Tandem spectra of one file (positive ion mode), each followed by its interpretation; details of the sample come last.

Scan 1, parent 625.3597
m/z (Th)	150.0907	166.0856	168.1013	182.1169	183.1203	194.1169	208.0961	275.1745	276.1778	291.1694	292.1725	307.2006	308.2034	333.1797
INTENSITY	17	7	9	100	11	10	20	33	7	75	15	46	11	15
assignment	C9H12NO+	C9H12NO2+	C9H14NO2+	C10H16NO2+	-	C11H16NO2+	C11H14NO3+	C16H23N2O2+	-	C16H23N2O3+	-	C17H27N2O3+	-	C18H25N2O4+
Assignment: Ion formula probably C34H49N4O7+. (p = 0.69). RT 7.5 min.

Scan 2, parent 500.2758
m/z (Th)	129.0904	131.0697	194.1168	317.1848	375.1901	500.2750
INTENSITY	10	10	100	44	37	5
assignment	C7H13O2+	C6H11O3+	C11H16NO2+	C18H25N2O3+ (C9H13NO3 lost)	C20H27N2O5+ (C7H11NO lost)	C27H38N3O6+ (precursor)
Assignment: Ion formula probably C27H38N3O6+. (p = 0.51). RT 7.0 min.

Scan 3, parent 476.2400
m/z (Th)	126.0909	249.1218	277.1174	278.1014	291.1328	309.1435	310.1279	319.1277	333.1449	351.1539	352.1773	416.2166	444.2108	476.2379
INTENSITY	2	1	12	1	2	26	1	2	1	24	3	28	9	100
assignment	C7H12NO+	C13H17N2O3+	C14H17N2O4+ (C10H17NO3 lost)	C14H16NO5+ (C10H18N2O2 lost)	C15H19N2O4+ (C9H15NO3 lost)	C15H21N2O5+ (C9H13NO2 lost)	C15H20NO6+ (C9H14N2O lost)	C16H19N2O5+ (C8H15NO2 lost)	-	C17H23N2O6+ (C7H11NO lost)	C21H24N2O3+•	C22H30N3O5+ (C2H4O2 lost)	C23H30N3O6+ (CH4O lost)	C24H34N3O7+ (precursor)
Assignment: Ion formula probably C24H34N3O7+. (p = 0.51). RT 6.9 min.

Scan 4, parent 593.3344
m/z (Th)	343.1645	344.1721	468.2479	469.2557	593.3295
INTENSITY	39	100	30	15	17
assignment	C19H23N2O4+	C19H24N2O4+•	C26H34N3O5+ (C7H11NO lost)	C28H37O6+ (C5H8N4 lost)	C33H45N4O6+ (precursor)
Assignment: Ion C33H45N4O6+, likely [M+H]+ of C33H44N4O6; structure open. Class: Tetrapyrroles and derivatives. (p = 0.73). RT 6.5 min.
Candidates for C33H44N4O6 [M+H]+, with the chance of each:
- CCC1=C(C)C(Cc2[nH]c(C=C3N=C(CC4NC(=O)C(C)C4CC)C(C)=C3CCC(=O)O)c(CCC(=O)O)c2C)NC1=O (in silico) (0.16)
- other (0.84)

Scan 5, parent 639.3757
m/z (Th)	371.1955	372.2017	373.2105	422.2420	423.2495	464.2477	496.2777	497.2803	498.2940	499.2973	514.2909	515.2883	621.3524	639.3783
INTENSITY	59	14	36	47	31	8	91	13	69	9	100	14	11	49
assignment	C21H27N2O4+	-	C21H29N2O4+	C25H32N3O3+	C25H33N3O3+•	-	C28H38N3O5+ (C7H13NO2 lost)	-	C28H40N3O5+ (C7H11NO2 lost)	-	C30H42O7+•	C32H39N2O4+ (C3H12N2O3 lost)	-	C35H51N4O7+ (precursor)
Assignment: Ion C35H51N4O7+, likely [M+H]+ of C35H50N4O7; structure open. Class: Tetrapyrroles and derivatives. (p = 0.80). RT 7.5 min.

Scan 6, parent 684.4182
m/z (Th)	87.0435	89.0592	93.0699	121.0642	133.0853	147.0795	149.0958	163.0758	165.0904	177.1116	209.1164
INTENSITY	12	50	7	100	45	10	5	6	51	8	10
assignment	C4H7O2+	C4H9O2+	C7H9+	C8H9O+	C6H13O3+	C10H11O+	C10H13O+	-	C10H13O2+	C8H17O4+	C12H17O3+
Assignment: [M+NH4]+ of C32H58O14; best candidate, uncertain: OCCOCCOCCOCCOCCOCCOCCOCCOCCOCCOCCOCCOCCOc1ccccc1. Class: Phenol ethers. (p = 0.59). RT 6.6 min.
Candidates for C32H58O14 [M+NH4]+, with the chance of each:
- OCCOCCOCCOCCOCCOCCOCCOCCOCCOCCOCCOCCOCCOc1ccccc1 (0.59)
- other (0.41)

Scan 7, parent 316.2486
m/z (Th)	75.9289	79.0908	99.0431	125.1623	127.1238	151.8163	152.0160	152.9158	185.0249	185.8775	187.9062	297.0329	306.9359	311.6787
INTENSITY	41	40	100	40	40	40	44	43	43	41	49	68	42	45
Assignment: Composition C17H34NO4+; not identified further. RT 8.0 min.

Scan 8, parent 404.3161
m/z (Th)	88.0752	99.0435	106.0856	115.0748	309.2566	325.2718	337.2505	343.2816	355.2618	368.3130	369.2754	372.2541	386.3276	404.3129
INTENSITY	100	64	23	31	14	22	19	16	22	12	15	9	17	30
assignment	C4H10NO+	C5H7O2+	C4H12NO2+	C6H11O2+	C23H33+ (C2H9NO3 lost)	C20H37O3+ (C5H5N lost)	C24H33O+ (CH9NO2 lost)	-	C24H35O2+ (CH7NO lost)	-	-	-	-	C25H42NO3+ (precursor)
Assignment: Ion formula probably C25H42NO3+. (p = 0.58). RT 8.3 min.
Candidates, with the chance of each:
- COC(=O)CCC(C)C1CCC2C3CCC4CC(N)CCC4(C)C3CC(=O)C12C as [M+H]+ (0.07)
- COC(=O)CCC(C)C1CCC2C3=CCC4CC(=O)CCC4(C)C3CCC21C as [M+NH4]+ (0.04)
- other (0.89)

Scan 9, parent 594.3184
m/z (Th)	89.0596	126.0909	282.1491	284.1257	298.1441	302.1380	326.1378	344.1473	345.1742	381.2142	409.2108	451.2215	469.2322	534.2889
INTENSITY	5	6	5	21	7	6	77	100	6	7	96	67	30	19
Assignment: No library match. No formula scored well. Small ions: 126.0909 C7H12NO+, 89.0596 C4H9O2+. RT 6.9 min.

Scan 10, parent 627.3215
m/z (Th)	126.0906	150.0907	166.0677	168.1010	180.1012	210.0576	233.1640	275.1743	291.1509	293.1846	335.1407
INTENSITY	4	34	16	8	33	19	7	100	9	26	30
assignment	C7H12NO+	C9H12NO+	C9H12NS+	C9H14NO2+	C10H14NO2+	C10H12NO2S+	C14H21N2O+	C16H23N2O2+	C16H23N2OS+	C16H25N2O3+	-
Assignment: Ion C33H47N4O6S+, likely [M+H]+ of C33H46N4O6S; structure open. (p = 0.78). RT 6.9 min.

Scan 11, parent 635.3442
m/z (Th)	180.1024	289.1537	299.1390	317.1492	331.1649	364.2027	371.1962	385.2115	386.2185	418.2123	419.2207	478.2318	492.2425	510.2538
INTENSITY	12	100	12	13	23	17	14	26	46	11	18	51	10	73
assignment	-	C16H21N2O3+	-	C17H21N2O4+	C18H23N2O4+	C24H28O3+•	C21H27N2O4+	C22H29N2O4+	C22H30N2O4+•	C27H30O4+•	C27H31O4+	C27H32N3O5+ (C8H15NO2 lost)	-	-
Assignment: Ion C35H47N4O7+, likely [M+H]+ of C35H46N4O7; structure open. Class: Tetrapyrroles and derivatives. This scan alone may not settle the call. (p = 0.90). RT 8.1 min.

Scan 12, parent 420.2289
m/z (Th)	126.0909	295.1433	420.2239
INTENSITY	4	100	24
assignment	C7H12NO+	C18H19N2O2+ (C7H11NO lost)	C25H30N3O3+ (precursor)
Assignment: Ion formula probably C25H30N3O3+. (p = 0.81). RT 6.5 min.

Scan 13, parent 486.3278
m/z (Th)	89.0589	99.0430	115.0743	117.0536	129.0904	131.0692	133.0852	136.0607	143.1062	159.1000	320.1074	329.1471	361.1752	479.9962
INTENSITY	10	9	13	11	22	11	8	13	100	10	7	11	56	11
assignment	C4H9O2+	C5H7O2+	C6H11O2+	C5H9O3+	C7H13O2+	C6H11O3+	C6H13O3+	-	C8H15O2+	C8H15O3+	-	-	-	-
Assignment: Ion C22H48NO10+, likely [M+NH4]+ of C22H44O10; structure open. This scan alone may not settle the call. (p = 0.93). RT 6.9 min.
Candidates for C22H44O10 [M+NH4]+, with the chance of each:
- CCCCCC(=O)OCCOCCOCCOCCOCCOCCOCCOCCO (0.46)
- other (0.54)

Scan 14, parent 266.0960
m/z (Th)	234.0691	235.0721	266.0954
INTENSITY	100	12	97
assignment	C11H12N3OS+ (CH4O lost)	-	C12H16N3O2S+ (precursor)
Assignment: Ion formula probably C12H16N3O2S+. (p = 0.89). RT 6.8 min.

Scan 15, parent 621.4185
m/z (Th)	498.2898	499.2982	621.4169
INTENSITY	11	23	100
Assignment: Composition C30H62NaO11+; not identified further. This ion alone may not settle the call. RT 8.2 min.

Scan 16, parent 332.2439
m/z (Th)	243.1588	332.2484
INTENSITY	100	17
assignment	C13H23O4+ (C4H11NO lost)	-
Assignment: Composition C17H34NO5+; not identified further. This scan alone may not settle the call. (p = 0.94). RT 6.7 min.

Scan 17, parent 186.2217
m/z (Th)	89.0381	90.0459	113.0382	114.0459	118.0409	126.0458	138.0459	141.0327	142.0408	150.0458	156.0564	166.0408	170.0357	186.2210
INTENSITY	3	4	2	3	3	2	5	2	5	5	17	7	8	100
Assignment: Ion formula probably C12H28N+. This scan alone may not settle the call. RT 8.1 min.

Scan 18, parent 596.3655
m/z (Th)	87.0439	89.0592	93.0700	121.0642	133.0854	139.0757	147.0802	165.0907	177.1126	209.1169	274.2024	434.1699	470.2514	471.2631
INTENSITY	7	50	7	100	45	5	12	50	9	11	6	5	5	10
assignment	C4H7O2+	C4H9O2+ (piece *CCOCCO)	C7H9+	C8H9O+ (piece *CCOc1ccccc1)	C6H13O3+ (piece *CCOCCOCCO)	C8H11O2+ (piece *OCCOc1ccccc1)	C10H11O+	C10H13O2+ (piece *CCOCCOc1ccccc1)	-	C12H17O3+ (piece *CCOCCOCCOc1ccccc1)	-	-	-	-
Assignment: [M+NH4]+ of C28H50O12, probably OCCOCCOCCOCCOCCOCCOCCOCCOCCOCCOCCOc1ccccc1. Class: Phenol ethers. (p = 0.75). RT 6.4 min.
Candidates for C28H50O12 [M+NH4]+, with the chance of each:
- OCCOCCOCCOCCOCCOCCOCCOCCOCCOCCOCCOc1ccccc1 (0.75)
- other (0.25)

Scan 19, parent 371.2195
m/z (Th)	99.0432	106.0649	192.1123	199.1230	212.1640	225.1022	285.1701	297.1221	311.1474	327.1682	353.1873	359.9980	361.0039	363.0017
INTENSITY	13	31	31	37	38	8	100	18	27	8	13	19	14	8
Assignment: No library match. No formula scored well. Small ions: 106.0649 C7H8N+, 99.0432 C5H7O2+. RT 6.7 min.

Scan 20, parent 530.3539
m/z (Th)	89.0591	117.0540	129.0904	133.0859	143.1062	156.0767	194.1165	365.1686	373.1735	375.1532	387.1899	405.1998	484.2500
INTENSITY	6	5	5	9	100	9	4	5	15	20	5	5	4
assignment	C4H9O2+	C5H9O3+	C7H13O2+	C6H13O3+	C8H15O2+	-	C11H16NO2+	-	-	-	-	-	-
Assignment: Ion formula probably C24H52NO11+. (p = 0.51). RT 6.9 min.

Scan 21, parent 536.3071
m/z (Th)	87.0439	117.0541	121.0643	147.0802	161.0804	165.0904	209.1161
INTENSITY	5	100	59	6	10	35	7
assignment	C4H7O2+	C5H9O3+	C8H9O+	C10H11O+	C7H13O4+	C10H13O2+	C12H17O3+
Assignment: [M+NH4]+ of C25H42O11; best candidate, uncertain: COC(=O)COCCOCCOCCOCCOCCOCCOCCOCCOc1ccccc1. Class: Phenol ethers. (p = 0.57). RT 7.2 min.
Candidates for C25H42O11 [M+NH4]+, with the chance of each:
- COC(=O)COCCOCCOCCOCCOCCOCCOCCOCCOc1ccccc1 (0.57)
- O=C(O)CCOCCOCCOCCOCCOCCOCCOCCOCCOc1ccccc1 (0.08)
- other (0.35)

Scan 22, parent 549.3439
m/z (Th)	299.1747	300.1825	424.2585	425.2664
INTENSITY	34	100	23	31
assignment	C18H23N2O2+	C18H24N2O2+•	C25H34N3O3+ (C7H11NO lost)	C27H37O4+ (C5H8N4 lost)
Assignment: Ion formula probably C32H45N4O4+. This ion alone may not settle the call. (p = 0.72). RT 7.6 min.

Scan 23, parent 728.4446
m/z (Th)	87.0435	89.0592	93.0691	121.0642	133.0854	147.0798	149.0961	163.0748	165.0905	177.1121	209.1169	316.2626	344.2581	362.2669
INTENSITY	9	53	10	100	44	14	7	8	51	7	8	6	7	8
assignment	C4H7O2+	C4H9O2+	C7H9+	C8H9O+	C6H13O3+	C10H11O+	C10H13O+	C10H11O2+	C10H13O2+	C8H17O4+	C12H17O3+	C21H34NO+	C22H34NO2+	C22H36NO3+
Assignment: [M+NH4]+ of C34H62O15; best candidate, uncertain: OCCOCCOCCOCCOCCOCCOCCOCCOCCOCCOCCOCCOCCOCCOc1ccccc1. Class: Phenol ethers. (p = 0.62). RT 6.6 min.
Candidates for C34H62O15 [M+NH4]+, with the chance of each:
- OCCOCCOCCOCCOCCOCCOCCOCCOCCOCCOCCOCCOCCOCCOc1ccccc1 (0.62)
- other (0.38)

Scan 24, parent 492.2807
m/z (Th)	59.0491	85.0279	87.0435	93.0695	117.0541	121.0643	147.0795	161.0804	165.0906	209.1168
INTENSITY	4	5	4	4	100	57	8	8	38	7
assignment	C3H7O+	C4H5O2+	C4H7O2+	C7H9+	C5H9O3+	C8H9O+	C10H11O+	C7H13O4+	C10H13O2+	C12H17O3+
Assignment: [M+NH4]+ of C23H38O10; best candidate, uncertain: COC(=O)COCCOCCOCCOCCOCCOCCOCCOc1ccccc1. Class: Phenol ethers. (p = 0.62). RT 7.1 min.
Candidates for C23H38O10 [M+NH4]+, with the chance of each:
- COC(=O)COCCOCCOCCOCCOCCOCCOCCOc1ccccc1 (0.62)
- O=C(O)CCOCCOCCOCCOCCOCCOCCOCCOc1ccccc1 (0.04)
- other (0.34)

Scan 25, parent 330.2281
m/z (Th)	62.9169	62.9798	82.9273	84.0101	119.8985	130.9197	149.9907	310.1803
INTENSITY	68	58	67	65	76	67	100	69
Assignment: Ion formula probably C17H32NO5+. RT 6.3 min.

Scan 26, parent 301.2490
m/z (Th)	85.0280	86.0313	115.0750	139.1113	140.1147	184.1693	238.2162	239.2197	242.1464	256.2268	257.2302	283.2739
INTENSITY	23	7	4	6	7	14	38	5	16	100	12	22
assignment	C4H5O2+	-	C6H11O2+ (C10H22N2O lost)	C9H15O+ (C7H18N2O2 lost)	-	C11H22NO+ (C5H11NO2 lost)	C15H28NO+ (CH5NO2 lost)	-	-	C15H30NO2+ (CH3NO lost)	-	-
Assignment: [M+H]+ of C16H32N2O3; a weak lead is CCCCCCCCCCCNC(CCC(N)=O)C(=O)O or something close to it. (p = 0.61). RT 6.6 min.
Candidates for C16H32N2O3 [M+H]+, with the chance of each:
- CCCCCCCCCCCNC(CCC(N)=O)C(=O)O (0.34)
- CCCCCCCCCNCC(=O)NC(C(=O)O)C(C)C (0.07)
- other (0.59)

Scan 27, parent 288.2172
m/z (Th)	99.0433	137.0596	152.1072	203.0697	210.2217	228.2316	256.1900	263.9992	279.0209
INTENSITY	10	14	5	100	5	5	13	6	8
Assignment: Ion formula probably C15H30NO4+. RT 6.9 min.

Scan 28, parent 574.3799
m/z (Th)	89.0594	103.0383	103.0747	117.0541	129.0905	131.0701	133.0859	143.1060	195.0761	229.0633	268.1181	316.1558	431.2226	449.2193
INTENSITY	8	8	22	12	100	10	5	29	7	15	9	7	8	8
assignment	C4H9O2+	C4H7O3+	C5H11O2+	C5H9O3+	C7H13O2+	C6H11O3+	C6H13O3+	C8H15O2+	-	-	-	-	-	-
Assignment: Ion formula probably C26H56NO12+. (p = 0.59). RT 7.0 min.

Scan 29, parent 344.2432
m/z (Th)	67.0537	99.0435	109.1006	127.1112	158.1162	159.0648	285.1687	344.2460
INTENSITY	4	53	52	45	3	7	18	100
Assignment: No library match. Formula candidates: C18H34NO5+ (68% of fragment height). Top candidate: [M+H]+ of C18H33NO5. Under C18H34NO5+: fragments: 285.1687 C15H25O5+, 159.0648 C7H11O4+, 158.1162 C8H16NO2+, 127.1112 C8H15O+, 109.1006 C8H13+, 99.0435 C5H7O2+, 67.0537 C5H7+. Neutral losses: C3H9N to 285.1687. RT 7.5 min.

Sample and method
Source given for the study: environmental samples
MS platform: LTQ Orbitrap Elite
Run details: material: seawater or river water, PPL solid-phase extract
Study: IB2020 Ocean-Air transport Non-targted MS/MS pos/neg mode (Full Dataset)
